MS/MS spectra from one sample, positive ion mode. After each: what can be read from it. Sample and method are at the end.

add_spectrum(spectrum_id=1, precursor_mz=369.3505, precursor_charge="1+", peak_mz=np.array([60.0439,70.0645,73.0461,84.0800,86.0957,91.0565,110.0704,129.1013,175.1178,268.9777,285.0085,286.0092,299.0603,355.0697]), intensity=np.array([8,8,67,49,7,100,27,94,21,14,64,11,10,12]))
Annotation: Fragments with one fitting formula: 129.1013 C6H13N2O+, 110.0704 C5H8N3+, 86.0957 C5H12N+, 84.0800 C5H10N+, 70.0645 C4H8N+, 60.0439 C2H6NO+. Possible markers: 110.0704 (histidine immonium), 84.0800 (lysine or pipecolate immonium). No confident formula. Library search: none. Retention time: 3.4 min.

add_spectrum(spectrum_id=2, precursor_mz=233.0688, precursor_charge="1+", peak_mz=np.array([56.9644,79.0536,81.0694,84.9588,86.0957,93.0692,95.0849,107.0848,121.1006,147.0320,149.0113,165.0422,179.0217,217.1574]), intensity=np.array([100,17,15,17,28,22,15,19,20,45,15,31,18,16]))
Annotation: Probably not a sample metabolite as such: calcium adduct ion, CaC8H17O5+. Estimated probability 0.60. Retention time: 3.5 min.

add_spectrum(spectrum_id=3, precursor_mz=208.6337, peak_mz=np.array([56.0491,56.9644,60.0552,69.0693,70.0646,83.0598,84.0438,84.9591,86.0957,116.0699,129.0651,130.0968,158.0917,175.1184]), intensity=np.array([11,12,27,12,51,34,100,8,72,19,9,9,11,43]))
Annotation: No confident formula. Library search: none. Retention time: 3.5 min.

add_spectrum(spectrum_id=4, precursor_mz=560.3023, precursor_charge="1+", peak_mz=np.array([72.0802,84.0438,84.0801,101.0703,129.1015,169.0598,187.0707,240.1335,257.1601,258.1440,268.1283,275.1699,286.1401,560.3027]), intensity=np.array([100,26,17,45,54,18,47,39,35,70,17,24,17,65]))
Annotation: Fragments with one fitting formula: 169.0598 C7H9N2O3+, 129.1015 C6H13N2O+, 101.0703 C4H9N2O+, 84.0801 C5H10N+, 84.0438 C4H6NO+, 72.0802 C4H10N+. Possible markers: 84.0801 (lysine or pipecolate immonium), 84.0438 (glutamate or glutamine fragment). No confident formula. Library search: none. Retention time: 3.4 min.

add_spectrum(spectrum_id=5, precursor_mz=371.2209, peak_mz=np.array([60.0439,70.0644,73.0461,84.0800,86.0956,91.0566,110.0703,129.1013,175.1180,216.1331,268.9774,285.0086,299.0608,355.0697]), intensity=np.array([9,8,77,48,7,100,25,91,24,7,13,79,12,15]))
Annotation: Likely metal adduct ion. Estimated probability 0.88. Retention time: 3.5 min.

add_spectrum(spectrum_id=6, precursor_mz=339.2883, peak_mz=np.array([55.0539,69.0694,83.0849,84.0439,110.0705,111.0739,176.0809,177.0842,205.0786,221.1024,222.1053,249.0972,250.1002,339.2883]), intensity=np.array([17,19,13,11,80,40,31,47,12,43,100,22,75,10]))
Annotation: Ion formula probably C21H39O3+. Some main peaks are unassigned, so the spectrum may be mixed. Retention time: 3.5 min.

add_spectrum(spectrum_id=7, precursor_mz=114.0545, peak_mz=np.array([55.0175,55.0539,68.0490,69.0330,69.0694,70.0282,70.0646,71.0316,72.0438,86.0594,86.0707,96.0802,97.0107,114.0544]), intensity=np.array([12,10,87,10,17,9,18,21,21,21,33,10,19,100]), ann=["C3H3O+ loss of C2H5NO","C4H7+ loss of CHNO2","C4H6N+ loss of CH2O2","C4H5O+ loss of CH3NO","","C3H4NO+ loss of C2H4O","C4H8N+ loss of CO2","","C3H6NO+ loss of C2H2O","C4H8NO+ loss of CO","","","","C5H8NO2+ (precursor)"])
Annotation: Ion C5H8NO2+, likely [M+H]+ of C5H7NO2; structure open. Estimated probability 0.87. Retention time: 3.5 min.

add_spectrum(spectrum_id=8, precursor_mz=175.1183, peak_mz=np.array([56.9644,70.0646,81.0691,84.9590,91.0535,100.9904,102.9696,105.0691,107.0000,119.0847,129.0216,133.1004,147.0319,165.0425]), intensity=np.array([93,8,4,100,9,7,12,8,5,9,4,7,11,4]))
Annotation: Ion formula probably C6H15N4O2+. The call may need more than this one scan. Some main peaks are unassigned, so the spectrum may be mixed. Retention time: 3.5 min.

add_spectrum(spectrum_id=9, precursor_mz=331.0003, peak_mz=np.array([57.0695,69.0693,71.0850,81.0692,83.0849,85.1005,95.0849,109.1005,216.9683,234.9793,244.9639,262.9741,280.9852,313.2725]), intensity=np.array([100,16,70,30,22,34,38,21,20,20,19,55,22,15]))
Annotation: Fragments with one fitting formula: 109.1005 C8H13+, 95.0849 C7H11+, 85.1005 C6H13+, 83.0849 C6H11+, 81.0692 C6H9+, 71.0850 C5H11+, 69.0693 C5H9+, 57.0695 C4H9+. No confident formula. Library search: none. Retention time: 3.5 min.

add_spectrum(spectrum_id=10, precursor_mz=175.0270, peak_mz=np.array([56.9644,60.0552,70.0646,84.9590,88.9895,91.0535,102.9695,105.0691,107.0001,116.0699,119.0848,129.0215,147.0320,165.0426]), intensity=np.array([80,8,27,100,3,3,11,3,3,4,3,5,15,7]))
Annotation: Probably not a sample metabolite as such: calcium adduct ion, CaC5H11O4+. Estimated probability 0.71. Retention time: 3.5 min.

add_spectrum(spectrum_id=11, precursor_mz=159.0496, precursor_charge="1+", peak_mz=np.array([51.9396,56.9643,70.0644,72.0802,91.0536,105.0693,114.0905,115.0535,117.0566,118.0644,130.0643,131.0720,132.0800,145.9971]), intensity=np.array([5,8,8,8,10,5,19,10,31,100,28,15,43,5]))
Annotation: No confident formula. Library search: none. Retention time: 3.5 min.

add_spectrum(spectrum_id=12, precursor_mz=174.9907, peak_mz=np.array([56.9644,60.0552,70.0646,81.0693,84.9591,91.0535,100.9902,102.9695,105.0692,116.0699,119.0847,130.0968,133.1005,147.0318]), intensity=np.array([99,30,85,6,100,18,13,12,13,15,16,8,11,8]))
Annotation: Probably not a sample metabolite as such: calcium adduct ion, CaC4H7O5+. A better scan would help confirm this. Estimated probability 0.91. Retention time: 3.4 min.

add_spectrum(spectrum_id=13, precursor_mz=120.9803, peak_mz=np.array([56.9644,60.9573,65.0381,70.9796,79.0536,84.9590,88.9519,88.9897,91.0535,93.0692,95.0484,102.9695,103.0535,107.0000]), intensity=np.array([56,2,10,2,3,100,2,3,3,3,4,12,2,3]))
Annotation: Probably not a sample metabolite as such: calcium adduct ion, CaCH5O4+. Estimated probability 0.56. Retention time: 3.4 min.

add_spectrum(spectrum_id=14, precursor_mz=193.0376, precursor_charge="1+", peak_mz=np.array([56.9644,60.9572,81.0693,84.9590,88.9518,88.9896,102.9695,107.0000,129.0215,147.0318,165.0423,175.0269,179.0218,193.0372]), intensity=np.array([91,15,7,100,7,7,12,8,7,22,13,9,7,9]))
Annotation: Probably not a sample metabolite as such: calcium adduct ion, CaC5H13O5+. Estimated probability 0.75. Retention time: 3.5 min.

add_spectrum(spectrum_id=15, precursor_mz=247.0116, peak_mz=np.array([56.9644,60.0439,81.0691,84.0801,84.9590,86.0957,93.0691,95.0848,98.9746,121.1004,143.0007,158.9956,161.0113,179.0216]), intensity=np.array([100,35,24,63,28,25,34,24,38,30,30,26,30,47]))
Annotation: Probably not a sample metabolite as such: calcium adduct ion, CaC7H11O7+. Estimated probability 0.50. Retention time: 3.4 min.

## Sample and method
Species: Homo sapiens
Instrument: Orbitrap Fusion Lumos
Preparation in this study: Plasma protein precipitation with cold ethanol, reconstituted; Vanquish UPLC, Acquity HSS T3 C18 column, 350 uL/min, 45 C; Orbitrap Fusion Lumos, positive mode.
Material: plasma (NIST RM 8231 suite)
Method: C18 HSS T3, positive mode
Group: suite 3 material C
Extract: cold ethanol protein precipitation
Data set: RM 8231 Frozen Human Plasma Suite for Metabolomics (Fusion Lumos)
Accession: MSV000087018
